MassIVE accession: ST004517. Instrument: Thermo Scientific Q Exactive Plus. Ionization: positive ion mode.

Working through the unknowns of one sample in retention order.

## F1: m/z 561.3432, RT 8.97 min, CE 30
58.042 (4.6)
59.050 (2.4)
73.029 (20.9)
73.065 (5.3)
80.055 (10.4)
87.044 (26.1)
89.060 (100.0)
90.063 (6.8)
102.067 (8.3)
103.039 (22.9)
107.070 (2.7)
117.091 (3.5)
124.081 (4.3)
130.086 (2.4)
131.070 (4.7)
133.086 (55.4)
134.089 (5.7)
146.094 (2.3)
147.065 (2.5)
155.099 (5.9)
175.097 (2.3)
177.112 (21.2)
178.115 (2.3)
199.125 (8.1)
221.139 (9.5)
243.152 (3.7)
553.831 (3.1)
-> Small ions: 133.086 C6H13O3+, 103.039 C4H7O3+, 89.060 C4H9O2+, 87.044 C4H7O2+, 73.065 C4H9O+, 73.029 C3H5O2+. The spectrum may be mixed.

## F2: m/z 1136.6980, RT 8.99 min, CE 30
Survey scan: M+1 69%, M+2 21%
86.060 (12.0)
87.044 (29.5) C4H7O2+
89.060 (100.0) C4H9O2+
90.063 (3.2)
113.060 (3.6)
117.091 (5.3) C6H13O2+
131.071 (6.7) C6H11O3+
133.086 (56.5) C6H13O3+
138.092 (3.4)
175.097 (3.9)
177.112 (20.3) C8H17O4+
219.124 (3.0)
221.139 (6.0) C10H21O5+
283.176 (4.2) C12H27O7+
345.657 (3.0)
414.097 (2.7)
682.799 (3.7)
770.007 (3.0)
860.452 (3.1)
1115.100 (3.1)
1115.739 (4.4)
1117.229 (3.0)
1119.673 (30.0) C50H103O26+
1120.674 (6.6)
1125.417 (3.3)
1132.260 (3.0)
1134.463 (5.5)
1136.702 (97.2) precursor
-> Tentatively OCCOCCOCCOCCOCCOCCOCCOCCOCCOCCOCCOCCOCCOCCOCCOCCOCCOCCOCCOCCOCCOCCOCCOCCOCCO (C50H102O26, [M+NH4]+). (p = 0.63).
Candidates for C50H102O26 [M+NH4]+, with the chance of each: OCCOCCOCCOCCOCCOCCOCCOCCOCCOCCOCCOCCOCCOCCOCCOCCOCCOCCOCCOCCOCCOCCOCCOCCOCCO, p=0.63; none of these, p=0.37

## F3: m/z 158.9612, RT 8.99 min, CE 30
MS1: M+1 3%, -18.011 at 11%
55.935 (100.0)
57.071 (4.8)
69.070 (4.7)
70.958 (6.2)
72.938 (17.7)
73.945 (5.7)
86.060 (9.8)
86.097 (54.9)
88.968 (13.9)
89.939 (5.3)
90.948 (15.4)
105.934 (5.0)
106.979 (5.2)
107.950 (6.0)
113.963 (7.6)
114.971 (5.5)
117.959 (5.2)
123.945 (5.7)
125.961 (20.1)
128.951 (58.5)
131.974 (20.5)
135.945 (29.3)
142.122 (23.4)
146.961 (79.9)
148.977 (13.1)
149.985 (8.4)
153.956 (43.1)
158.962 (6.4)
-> Likely inorganic or metal-containing ion. (p = 0.80)

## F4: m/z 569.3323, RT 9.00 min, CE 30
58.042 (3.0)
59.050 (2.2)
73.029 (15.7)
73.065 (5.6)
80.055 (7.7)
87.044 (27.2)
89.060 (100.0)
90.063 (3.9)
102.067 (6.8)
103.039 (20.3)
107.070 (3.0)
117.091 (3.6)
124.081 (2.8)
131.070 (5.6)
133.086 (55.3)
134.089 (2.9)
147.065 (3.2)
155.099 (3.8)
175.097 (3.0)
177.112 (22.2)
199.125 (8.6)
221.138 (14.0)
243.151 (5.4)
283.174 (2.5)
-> Small ions: 133.086 C6H13O3+, 131.070 C6H11O3+, 103.039 C4H7O3+, 89.060 C4H9O2+, 87.044 C4H7O2+, 73.065 C4H9O+, 73.029 C3H5O2+. The spectrum may be mixed.

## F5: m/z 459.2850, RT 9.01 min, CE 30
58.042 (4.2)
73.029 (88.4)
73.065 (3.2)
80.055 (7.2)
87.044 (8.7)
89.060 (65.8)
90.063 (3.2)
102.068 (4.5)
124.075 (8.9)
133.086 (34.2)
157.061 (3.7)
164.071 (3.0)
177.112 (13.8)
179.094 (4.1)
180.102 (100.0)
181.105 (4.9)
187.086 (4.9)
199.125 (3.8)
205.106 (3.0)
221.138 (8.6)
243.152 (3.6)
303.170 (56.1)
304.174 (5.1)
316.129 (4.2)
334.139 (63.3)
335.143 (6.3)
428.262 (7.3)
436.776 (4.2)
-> Likely multiply charged ion. This ion alone may not settle the call. (p = 0.90) The spectrum may be mixed.

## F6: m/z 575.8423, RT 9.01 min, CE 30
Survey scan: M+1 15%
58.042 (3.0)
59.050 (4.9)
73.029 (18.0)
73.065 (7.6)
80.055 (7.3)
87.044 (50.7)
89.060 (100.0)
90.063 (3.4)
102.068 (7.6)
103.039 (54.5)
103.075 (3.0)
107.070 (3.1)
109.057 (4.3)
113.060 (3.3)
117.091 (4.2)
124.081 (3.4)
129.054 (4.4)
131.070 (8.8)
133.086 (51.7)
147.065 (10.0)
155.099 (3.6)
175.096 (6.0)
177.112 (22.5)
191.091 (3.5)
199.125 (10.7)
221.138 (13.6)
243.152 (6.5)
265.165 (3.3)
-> Small ions: 147.065 C6H11O4+, 133.086 C6H13O3+, 131.070 C6H11O3+, 103.039 C4H7O3+, 89.060 C4H9O2+, 87.044 C4H7O2+, 73.065 C4H9O+, 73.029 C3H5O2+.

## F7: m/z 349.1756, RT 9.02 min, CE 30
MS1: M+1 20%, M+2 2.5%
120.081 (2.7)
162.091 (23.3) C10H12NO+
178.086 (2.6)
180.102 (53.1) C10H14NO2+
206.081 (5.7) C11H12NO3+
224.092 (100.0) C11H14NO4+
225.095 (4.7)
349.176 (2.1) precursor
-> Best ion formula, uncertain: C18H25N2O5+. This ion alone may not settle the call. (p = 0.88)

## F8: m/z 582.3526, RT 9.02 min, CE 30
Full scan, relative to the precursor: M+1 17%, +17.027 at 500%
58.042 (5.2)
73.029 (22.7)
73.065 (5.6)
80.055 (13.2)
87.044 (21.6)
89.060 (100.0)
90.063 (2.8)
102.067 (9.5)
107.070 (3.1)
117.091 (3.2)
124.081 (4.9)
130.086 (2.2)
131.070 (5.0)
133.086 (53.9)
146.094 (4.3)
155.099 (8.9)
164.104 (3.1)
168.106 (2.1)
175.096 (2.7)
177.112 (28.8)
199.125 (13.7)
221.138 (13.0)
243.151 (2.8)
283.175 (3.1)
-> Likely multiply charged ion. This ion alone may not settle the call. (p = 0.90)
